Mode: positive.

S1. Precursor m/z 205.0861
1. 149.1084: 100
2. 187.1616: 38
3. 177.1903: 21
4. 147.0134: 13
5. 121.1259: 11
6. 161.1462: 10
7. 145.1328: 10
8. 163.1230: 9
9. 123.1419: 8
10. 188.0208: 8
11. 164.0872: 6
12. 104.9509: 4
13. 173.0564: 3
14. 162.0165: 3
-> Ion formula probably C12H13O3+. A better scan would help confirm this. Much of the strong signal is not assigned to this ion. Elutes at 812 s.

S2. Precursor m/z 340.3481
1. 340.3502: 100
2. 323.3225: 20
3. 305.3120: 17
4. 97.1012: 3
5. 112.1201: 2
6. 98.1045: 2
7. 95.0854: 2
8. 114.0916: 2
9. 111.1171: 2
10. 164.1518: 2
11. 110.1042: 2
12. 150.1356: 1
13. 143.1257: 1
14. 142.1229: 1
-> Losses from the precursor: NH3 to 323.3225, H2O + NH3 to 305.3120. By mass alone: 114.0916 C6H12NO+, 111.1171 C8H15+, 97.1012 C7H13+, 95.0854 C7H11+. No confident formula. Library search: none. Elutes at 833 s.

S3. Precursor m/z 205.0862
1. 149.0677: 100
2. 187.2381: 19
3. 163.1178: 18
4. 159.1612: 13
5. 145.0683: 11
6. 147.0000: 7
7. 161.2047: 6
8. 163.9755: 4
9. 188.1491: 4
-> Ion formula probably C12H13O3+. A better scan would help confirm this. Much of the strong signal is not assigned to this ion. Elutes at 801 s.

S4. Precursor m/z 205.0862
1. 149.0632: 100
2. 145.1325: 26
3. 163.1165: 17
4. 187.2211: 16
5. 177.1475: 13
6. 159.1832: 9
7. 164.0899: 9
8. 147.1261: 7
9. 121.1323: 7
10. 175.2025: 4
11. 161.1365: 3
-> Composition C12H13O3+; not identified further. A better scan would help confirm this. Much of the strong signal is not assigned to this ion. Elutes at 840 s.

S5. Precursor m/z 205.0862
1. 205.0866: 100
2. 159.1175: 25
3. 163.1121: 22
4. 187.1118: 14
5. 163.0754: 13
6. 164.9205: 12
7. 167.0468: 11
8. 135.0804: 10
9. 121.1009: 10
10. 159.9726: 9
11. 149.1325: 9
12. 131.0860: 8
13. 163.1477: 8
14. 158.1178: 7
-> Ion formula probably C12H13O3+. A better scan would help confirm this. Elutes at 801 s.

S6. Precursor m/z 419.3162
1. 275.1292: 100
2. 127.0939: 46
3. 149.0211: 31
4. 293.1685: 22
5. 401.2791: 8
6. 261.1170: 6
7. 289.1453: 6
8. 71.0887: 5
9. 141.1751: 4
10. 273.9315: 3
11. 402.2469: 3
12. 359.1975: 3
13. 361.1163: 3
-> Ion formula probably C26H43O4+. A better scan would help confirm this. Much of the strong signal is not assigned to this ion. Elutes at 844 s.

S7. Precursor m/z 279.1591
1. 149.0236: 100 "C8H5O3+"
2. 279.1565: 9 "C16H23O4+ precursor"
3. 261.2597: 4
4. 95.0855: 3
5. 97.0643: 3
6. 97.1015: 2
7. 135.1174: 2
8. 109.1014: 2
-> [M+H]+ of C16H22O4; a weak lead is Dibutyl phthalate, CCCCOC(=O)c1ccccc1C(=O)OCCCC or something close to it. Likely class: Benzene and substituted derivatives. Elutes at 829 s.
Possible structures for C16H22O4 [M+H]+ (probability): Dibutyl phthalate, CCCCOC(=O)c1ccccc1C(=O)OCCCC (0.51); Diisobutyl phthalate, CC(C)COC(=O)c1ccccc1C(=O)OCC(C)C (0.07); MEHP, CCCCC(CC)COC(=O)c1ccccc1C(=O)O (0.05); something else (0.37)

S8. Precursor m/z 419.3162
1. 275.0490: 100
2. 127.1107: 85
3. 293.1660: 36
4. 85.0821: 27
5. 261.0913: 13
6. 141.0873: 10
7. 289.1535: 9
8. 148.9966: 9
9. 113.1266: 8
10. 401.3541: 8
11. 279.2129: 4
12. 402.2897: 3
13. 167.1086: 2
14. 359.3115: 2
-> Composition C26H43O4+; not identified further. A better scan would help confirm this. Much of the strong signal is not assigned to this ion. Elutes at 796 s.

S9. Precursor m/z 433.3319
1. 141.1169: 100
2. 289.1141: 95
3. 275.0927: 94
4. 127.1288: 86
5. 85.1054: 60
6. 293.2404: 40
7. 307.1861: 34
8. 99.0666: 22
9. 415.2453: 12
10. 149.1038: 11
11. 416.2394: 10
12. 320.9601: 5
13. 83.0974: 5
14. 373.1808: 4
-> Ion formula probably C27H45O4+. A better scan would help confirm this. Much of the strong signal is not assigned to this ion. Elutes at 843 s.

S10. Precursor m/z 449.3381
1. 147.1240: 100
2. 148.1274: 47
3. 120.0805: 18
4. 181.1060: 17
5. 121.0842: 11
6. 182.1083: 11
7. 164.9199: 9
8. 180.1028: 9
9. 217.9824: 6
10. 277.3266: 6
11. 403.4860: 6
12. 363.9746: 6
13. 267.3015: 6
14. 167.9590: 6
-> Ion formula probably C26H45N2O4+. A better scan would help confirm this. Elutes at 802 s.

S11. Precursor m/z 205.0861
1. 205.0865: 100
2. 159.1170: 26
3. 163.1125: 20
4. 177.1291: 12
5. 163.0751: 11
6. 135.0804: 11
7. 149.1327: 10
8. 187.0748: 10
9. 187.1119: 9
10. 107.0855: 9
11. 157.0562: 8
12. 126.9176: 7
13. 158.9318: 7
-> Ion formula probably C12H13O3+. A better scan would help confirm this. Elutes at 811 s.

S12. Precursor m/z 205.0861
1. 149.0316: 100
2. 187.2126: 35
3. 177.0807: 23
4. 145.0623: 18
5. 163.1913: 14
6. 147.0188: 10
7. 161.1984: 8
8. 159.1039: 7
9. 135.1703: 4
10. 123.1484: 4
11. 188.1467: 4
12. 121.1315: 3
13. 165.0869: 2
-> Ion formula probably C12H13O3+. A better scan would help confirm this. Much of the strong signal is not assigned to this ion. Elutes at 791 s.

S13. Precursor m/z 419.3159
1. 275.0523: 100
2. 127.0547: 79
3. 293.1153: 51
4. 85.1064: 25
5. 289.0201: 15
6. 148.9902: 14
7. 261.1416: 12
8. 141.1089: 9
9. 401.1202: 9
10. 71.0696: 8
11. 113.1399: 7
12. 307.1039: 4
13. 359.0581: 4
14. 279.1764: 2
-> Ion formula probably C26H43O4+. Much of the strong signal is not assigned to this ion. Elutes at 807 s.

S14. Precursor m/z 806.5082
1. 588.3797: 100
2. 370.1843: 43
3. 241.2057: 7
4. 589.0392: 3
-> Likely formula C48H69N3O6 ([M+Na]+, ion C48H69N3NaO6+). Likely class: Benzene and substituted derivatives. A better scan would help confirm this. Elutes at 852 s.
Possible structures for C48H69N3O6 [M+Na]+ (probability): Irganox 3114, CC(C)(C)c1cc(Cn2c(=O)n(Cc3cc(C(C)(C)C)c(O)c(C(C)(C)C)c3)c(=O)n(Cc3cc(C(C)(C)C)c(O)c(C(C)(C)C)c3)c2=O)cc(C(C)(C)C)c1O (0.30); something else (0.70)

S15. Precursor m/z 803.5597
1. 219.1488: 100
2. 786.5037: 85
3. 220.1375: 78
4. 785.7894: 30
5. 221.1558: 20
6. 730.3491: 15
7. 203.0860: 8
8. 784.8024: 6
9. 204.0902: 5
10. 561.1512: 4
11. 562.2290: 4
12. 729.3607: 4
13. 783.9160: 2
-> Ion formula probably C48H73N4O6+. What was isolated is the M+2 isotope of that ion. Elutes at 852 s.

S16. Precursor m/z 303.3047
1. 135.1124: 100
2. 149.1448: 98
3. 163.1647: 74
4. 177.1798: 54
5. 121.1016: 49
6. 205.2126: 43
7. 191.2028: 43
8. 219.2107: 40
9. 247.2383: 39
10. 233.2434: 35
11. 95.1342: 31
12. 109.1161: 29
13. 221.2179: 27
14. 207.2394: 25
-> Composition C22H39+; not identified further. A better scan would help confirm this. Much of the strong signal is not assigned to this ion. Elutes at 825 s.

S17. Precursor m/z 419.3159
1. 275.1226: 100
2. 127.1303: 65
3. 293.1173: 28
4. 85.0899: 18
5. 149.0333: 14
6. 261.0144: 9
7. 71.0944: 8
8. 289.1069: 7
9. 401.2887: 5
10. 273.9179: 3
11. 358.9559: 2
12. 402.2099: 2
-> Ion formula probably C26H43O4+. A better scan would help confirm this. Much of the strong signal is not assigned to this ion. Elutes at 817 s.

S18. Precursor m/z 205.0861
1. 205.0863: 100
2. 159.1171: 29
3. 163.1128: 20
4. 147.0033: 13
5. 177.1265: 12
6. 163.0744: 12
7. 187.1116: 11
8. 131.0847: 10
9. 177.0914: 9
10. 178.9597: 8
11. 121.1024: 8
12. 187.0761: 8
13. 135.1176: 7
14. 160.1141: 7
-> Ion formula probably C12H13O3+. A better scan would help confirm this. Elutes at 791 s.

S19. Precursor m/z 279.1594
1. 149.0236: 100 "C8H5O3+"
2. 279.1582: 6 "C16H23O4+ precursor"
-> Likely formula C16H22O4 ([M+H]+, ion C16H23O4+). Likely class: Benzene and substituted derivatives. Elutes at 839 s.
Possible structures for C16H22O4 [M+H]+ (probability): Dibutyl phthalate, CCCCOC(=O)c1ccccc1C(=O)OCCCC (0.30); Diisobutyl phthalate, CC(C)COC(=O)c1ccccc1C(=O)OCC(C)C (0.07); Octyl hydrogen phthalate, CCCCCCCCOC(=O)c1ccccc1C(=O)O (0.06); something else (0.57)

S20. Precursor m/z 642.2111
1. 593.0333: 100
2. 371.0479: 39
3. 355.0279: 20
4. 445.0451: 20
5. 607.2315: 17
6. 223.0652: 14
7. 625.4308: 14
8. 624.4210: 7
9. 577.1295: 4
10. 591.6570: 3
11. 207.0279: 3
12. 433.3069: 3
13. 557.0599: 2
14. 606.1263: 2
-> Reads as siloxane background ion. A better scan would help confirm this. Elutes at 783 s.

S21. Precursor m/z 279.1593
1. 149.0235: 100 "C8H5O3+"
2. 279.1559: 5
-> Likely formula C16H22O4 ([M+H]+, ion C16H23O4+). Likely class: Benzene and substituted derivatives. A better scan would help confirm this. Elutes at 848 s.
Possible structures for C16H22O4 [M+H]+ (probability): Dibutyl phthalate, CCCCOC(=O)c1ccccc1C(=O)OCCCC (0.34); Diisobutyl phthalate, CC(C)COC(=O)c1ccccc1C(=O)OCC(C)C (0.05); Octyl hydrogen phthalate, CCCCCCCCOC(=O)c1ccccc1C(=O)O (0.05); something else (0.56)

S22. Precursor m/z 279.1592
1. 149.0236: 100 "C8H5O3+"
2. 279.1566: 8 "C16H23O4+ precursor"
-> [M+H]+ of C16H22O4; a weak lead is Dibutyl phthalate, CCCCOC(=O)c1ccccc1C(=O)OCCCC or something close to it. Likely class: Benzene and substituted derivatives. Elutes at 810 s.
Possible structures for C16H22O4 [M+H]+ (probability): Dibutyl phthalate, CCCCOC(=O)c1ccccc1C(=O)OCCCC (0.52); Diisobutyl phthalate, CC(C)COC(=O)c1ccccc1C(=O)OCC(C)C (0.05); Octyl hydrogen phthalate, CCCCCCCCOC(=O)c1ccccc1C(=O)O (0.04); something else (0.39)

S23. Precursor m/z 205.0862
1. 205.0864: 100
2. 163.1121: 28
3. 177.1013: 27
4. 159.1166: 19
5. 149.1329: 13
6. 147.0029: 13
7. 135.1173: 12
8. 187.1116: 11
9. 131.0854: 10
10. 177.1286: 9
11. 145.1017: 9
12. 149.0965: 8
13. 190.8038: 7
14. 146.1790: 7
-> Composition C12H13O3+; not identified further. A better scan would help confirm this. Elutes at 840 s.

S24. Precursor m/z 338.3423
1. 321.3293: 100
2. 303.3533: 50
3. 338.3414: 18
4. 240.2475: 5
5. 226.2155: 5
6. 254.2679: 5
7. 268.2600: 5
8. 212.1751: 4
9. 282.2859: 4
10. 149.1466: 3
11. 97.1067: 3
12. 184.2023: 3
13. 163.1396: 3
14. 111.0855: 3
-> Ion formula probably C22H44NO+. A better scan would help confirm this. Much of the strong signal is not assigned to this ion. Elutes at 839 s.

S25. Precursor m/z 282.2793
1. 282.2798: 100 "C18H36NO+ precursor"
2. 247.2427: 29 "C18H31+ (H2O + NH3 lost)"
3. 265.2532: 26 "C18H33O+ (NH3 lost)"
4. 97.1012: 11 "C7H13+"
5. 135.1172: 9 "C10H15+"
6. 149.1328: 8 "C11H17+"
7. 111.1170: 8 "C8H15+"
8. 114.0914: 8 "C6H12NO+"
9. 128.1073: 7 "C7H14NO+"
10. 95.0855: 7 "C7H11+"
11. 109.1013: 6 "C8H13+"
12. 163.1485: 6
13. 142.1230: 6 "C8H16NO+"
14. 121.1014: 6 "C9H13+"
-> Tentatively the lipid FA 18:1 amide (C18H35NO, [M+H]+). Elutes at 827 s.

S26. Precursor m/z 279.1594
1. 149.0236: 100 "C8H5O3+"
2. 279.1574: 7 "C16H23O4+ precursor"
-> [M+H]+ of C16H22O4; a weak lead is Dibutyl phthalate, CCCCOC(=O)c1ccccc1C(=O)OCCCC or something close to it. Likely class: Benzene and substituted derivatives. Elutes at 800 s.
Possible structures for C16H22O4 [M+H]+ (probability): Dibutyl phthalate, CCCCOC(=O)c1ccccc1C(=O)OCCCC (0.52); Diisobutyl phthalate, CC(C)COC(=O)c1ccccc1C(=O)OCC(C)C (0.06); Octyl hydrogen phthalate, CCCCCCCCOC(=O)c1ccccc1C(=O)O (0.05); something else (0.37)

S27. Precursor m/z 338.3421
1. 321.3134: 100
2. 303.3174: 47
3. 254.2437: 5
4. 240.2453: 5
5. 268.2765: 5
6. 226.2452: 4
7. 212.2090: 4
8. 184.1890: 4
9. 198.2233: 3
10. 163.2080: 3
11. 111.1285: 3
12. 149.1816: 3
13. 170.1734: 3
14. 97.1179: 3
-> Composition C22H44NO+; not identified further. A better scan would help confirm this. Elutes at 850 s.

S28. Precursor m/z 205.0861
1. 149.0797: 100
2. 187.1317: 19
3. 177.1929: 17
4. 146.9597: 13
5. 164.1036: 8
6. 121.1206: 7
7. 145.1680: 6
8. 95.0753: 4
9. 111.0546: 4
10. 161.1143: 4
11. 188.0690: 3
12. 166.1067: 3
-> Ion formula probably C12H13O3+. A better scan would help confirm this. Much of the strong signal is not assigned to this ion. Elutes at 784 s.

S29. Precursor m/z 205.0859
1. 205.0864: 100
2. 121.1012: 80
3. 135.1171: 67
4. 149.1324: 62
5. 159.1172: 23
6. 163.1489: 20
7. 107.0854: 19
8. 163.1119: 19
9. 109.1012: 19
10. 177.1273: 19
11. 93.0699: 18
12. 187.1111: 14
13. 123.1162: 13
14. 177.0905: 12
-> Composition C12H13O3+; not identified further. A better scan would help confirm this. Elutes at 821 s.

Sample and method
Acquired on: LTQ Velos ETD
Method: lipidomics LC-MS/MS positive mode
Run type: pooled QC
Title: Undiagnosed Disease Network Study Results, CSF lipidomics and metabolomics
